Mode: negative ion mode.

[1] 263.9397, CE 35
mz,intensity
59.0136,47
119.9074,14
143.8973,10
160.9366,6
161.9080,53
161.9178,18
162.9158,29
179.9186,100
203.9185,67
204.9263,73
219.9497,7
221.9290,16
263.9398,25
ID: Reads as inorganic or metal-containing ion. Estimated probability 0.80. RT 14.9 min.

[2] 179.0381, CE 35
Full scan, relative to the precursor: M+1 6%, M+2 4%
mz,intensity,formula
59.0136,100,C2H3O2-
91.0551,3,
135.0448,8,
ID: Ion formula probably C6H11O4S-. Estimated probability 0.54. RT 14.9 min.

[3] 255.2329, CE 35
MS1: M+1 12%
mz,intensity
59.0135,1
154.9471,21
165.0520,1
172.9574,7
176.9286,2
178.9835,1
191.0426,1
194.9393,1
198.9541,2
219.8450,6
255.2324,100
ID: Composition C16H31O2-; not identified further. RT 14.9 min.

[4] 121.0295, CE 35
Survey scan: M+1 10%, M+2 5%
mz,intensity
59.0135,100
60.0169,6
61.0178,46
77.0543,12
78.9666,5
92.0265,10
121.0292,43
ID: Likely formula C7H6O2 ([M-H]-, ion C7H5O2-). RT 14.9 min.

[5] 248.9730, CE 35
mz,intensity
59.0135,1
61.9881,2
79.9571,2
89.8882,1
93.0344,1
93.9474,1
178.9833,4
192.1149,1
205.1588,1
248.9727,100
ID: Reads as inorganic or metal-containing ion. A better scan would help confirm this. Estimated probability 0.78. RT 14.9 min.

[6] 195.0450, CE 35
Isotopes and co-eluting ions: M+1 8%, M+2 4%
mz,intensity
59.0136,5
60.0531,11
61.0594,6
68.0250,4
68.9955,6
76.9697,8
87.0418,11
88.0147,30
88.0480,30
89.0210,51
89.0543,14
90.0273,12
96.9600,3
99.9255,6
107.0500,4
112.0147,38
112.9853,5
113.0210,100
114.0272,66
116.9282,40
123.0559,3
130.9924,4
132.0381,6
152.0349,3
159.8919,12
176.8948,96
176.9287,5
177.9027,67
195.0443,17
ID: Ion formula probably C5H11N2O4S-. This spectrum alone may not be enough to confirm it. Some main peaks are unassigned, so the spectrum may be mixed. RT 14.9 min.

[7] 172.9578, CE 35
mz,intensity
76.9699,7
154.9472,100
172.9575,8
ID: Reads as inorganic or metal-containing ion. Estimated probability 0.80. RT 14.9 min.

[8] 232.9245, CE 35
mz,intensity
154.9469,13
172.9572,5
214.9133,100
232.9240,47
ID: Reads as inorganic or metal-containing ion. Estimated probability 0.80. RT 14.9 min.

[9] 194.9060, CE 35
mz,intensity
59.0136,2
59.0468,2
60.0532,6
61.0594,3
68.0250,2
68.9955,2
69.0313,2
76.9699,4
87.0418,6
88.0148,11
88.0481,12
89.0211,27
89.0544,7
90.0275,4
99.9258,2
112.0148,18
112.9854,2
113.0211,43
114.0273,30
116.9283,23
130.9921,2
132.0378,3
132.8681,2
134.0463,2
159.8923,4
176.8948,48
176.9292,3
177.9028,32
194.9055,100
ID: Reads as metal adduct ion. Estimated probability 0.85. The spectrum may be mixed. RT 14.9 min.

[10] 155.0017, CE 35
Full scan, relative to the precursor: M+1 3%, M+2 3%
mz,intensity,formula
59.0135,100,C2H3O2- loss of CH4O3S
ID: Ion formula probably C3H7O5S-. This spectrum alone may not be enough to confirm it. Estimated probability 0.84. RT 14.9 min.
Structure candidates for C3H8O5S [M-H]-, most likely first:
LLQ, O=S(=O)(O)CC(O)CO: 0.45
2,2-dihydroxypropane-1-sulfonic acid, CC(O)(O)CS(=O)(=O)O: 0.03
not listed: 0.52

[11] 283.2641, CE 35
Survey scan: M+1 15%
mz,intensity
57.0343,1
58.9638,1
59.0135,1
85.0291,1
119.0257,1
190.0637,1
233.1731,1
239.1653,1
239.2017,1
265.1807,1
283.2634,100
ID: Ion formula probably C18H35O2-. RT 14.9 min.

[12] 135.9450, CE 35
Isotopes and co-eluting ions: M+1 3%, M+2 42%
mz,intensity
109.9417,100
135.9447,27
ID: Reads as inorganic or metal-containing ion. A better scan would help confirm this. Estimated probability 0.78. RT 14.9 min.

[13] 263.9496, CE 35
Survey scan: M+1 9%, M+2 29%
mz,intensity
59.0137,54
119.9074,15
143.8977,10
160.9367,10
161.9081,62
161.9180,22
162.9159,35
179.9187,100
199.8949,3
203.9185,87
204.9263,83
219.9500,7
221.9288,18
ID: Reads as inorganic or metal-containing ion. Estimated probability 0.80. RT 14.9 min.

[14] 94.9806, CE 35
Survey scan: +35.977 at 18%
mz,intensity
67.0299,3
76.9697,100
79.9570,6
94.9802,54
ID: Reads as inorganic or metal-containing ion. Estimated probability 0.80. RT 14.9 min.

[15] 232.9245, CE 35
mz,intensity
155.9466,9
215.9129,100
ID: Reads as inorganic or metal-containing ion. Estimated probability 0.80. RT 14.9 min.

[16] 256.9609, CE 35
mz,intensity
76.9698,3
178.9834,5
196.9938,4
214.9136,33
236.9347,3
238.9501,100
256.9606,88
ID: Reads as inorganic or metal-containing ion. Estimated probability 0.80. RT 14.9 min.

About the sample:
Organism: Homo sapiens
Acquired on: Thermo Orbitrap Fusion Lumos Tribrid
Method: HILIC negative mode
Clinical group: leukemia
Material: pre-infusion CD19 CAR-T cells
Sample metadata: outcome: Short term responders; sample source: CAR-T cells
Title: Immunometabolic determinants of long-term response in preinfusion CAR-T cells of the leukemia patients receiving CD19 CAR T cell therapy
